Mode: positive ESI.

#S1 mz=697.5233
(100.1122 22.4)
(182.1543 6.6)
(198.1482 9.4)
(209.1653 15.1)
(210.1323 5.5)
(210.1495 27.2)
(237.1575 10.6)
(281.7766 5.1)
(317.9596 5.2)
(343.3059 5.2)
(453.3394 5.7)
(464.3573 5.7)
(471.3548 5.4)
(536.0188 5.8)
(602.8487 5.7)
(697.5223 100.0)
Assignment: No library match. Formula: undetermined. By mass alone: 100.1122 C6H14N+. tR 4.8 min.

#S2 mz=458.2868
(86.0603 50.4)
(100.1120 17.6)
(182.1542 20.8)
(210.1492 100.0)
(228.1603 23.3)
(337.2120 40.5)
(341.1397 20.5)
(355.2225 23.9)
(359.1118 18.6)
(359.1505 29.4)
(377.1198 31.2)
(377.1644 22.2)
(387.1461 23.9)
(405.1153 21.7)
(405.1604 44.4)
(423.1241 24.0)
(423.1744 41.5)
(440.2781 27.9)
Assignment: Ion formula probably C22H40N3O7+. tR 4.4 min.

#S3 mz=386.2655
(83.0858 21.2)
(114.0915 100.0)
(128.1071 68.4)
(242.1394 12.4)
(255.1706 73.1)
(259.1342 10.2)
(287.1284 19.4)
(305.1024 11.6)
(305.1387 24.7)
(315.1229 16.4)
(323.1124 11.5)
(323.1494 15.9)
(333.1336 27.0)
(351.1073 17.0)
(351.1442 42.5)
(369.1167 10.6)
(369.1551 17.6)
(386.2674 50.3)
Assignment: C19H36N3O5+; most likely C19H35N3O5 as [M+H]+. No structure assigned. Class: Fatty Acyls. A better scan would help confirm this. Estimated probability 0.89. tR 4.5 min.
Peak assignments: 83.0858 C6H11+ | 114.0915 C6H12NO+ | 128.1071 C7H14NO+ | 242.1394 C12H20NO4+ (loss of C7H16N2O) | 255.1706 C13H23N2O3+ (loss of C6H13NO2) | 386.2674 C19H36N3O5+ precursor

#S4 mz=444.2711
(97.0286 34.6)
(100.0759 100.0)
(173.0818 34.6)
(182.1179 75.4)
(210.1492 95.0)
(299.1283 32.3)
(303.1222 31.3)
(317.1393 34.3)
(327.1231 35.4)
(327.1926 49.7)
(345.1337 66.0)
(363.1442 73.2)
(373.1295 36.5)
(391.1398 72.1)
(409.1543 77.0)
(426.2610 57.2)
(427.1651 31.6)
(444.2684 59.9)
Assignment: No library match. Formula: undetermined. Mass differences fit H2O to 426.2610. By mass alone: 100.0759 C5H10NO+, 97.0286 C5H5O2+. tR 4.2 min.

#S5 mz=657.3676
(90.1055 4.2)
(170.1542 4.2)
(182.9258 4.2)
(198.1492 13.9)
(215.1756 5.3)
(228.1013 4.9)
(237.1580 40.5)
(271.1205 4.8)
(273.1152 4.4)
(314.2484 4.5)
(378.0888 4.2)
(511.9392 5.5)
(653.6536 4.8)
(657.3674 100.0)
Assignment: Ion formula probably C28H58NaO15+. Another ion of the same compound would help confirm this. tR 4.8 min.

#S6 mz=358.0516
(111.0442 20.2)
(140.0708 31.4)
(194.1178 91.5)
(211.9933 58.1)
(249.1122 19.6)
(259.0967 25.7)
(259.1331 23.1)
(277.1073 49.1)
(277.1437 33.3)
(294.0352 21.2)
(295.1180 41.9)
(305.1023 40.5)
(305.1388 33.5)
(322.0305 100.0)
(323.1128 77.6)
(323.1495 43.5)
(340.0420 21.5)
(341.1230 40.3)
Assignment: Reads as metal adduct ion. Estimated probability 0.55. tR 4.3 min.

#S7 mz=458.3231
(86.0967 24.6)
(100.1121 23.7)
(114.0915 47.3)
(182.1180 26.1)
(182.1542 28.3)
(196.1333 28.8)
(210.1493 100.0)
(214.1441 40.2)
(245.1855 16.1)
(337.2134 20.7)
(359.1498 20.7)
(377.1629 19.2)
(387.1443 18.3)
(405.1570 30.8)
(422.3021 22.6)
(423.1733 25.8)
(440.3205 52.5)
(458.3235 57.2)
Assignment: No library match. Formula: undetermined. Mass differences fit 2 H2O to 422.3021. By mass alone: 114.0915 C6H12NO+, 100.1121 C6H14N+, 86.0967 C5H12N+. tR 4.6 min.

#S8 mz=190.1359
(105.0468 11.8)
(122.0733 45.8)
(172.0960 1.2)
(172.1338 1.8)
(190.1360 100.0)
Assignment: C10H21ClN+; most likely C10H20ClN as [M+H]+. No structure assigned. Class: Organonitrogen compounds. Estimated probability 0.89. tR 4.3 min.
Peak assignments: 105.0468 C5H10Cl+ (loss of C5H11N) | 122.0733 C5H13ClN+ (loss of C5H8) | 190.1360 C10H21ClN+ precursor

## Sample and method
Source given for the study: environmental samples
MS platform: Q Exactive
Preparation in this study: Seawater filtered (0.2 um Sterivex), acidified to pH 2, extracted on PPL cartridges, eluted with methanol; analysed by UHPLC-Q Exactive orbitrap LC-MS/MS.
This injection: setting: dark incubation experiment; extract: PPL solid-phase extraction, methanol eluate; material: seawater dissolved organic matter extract
Data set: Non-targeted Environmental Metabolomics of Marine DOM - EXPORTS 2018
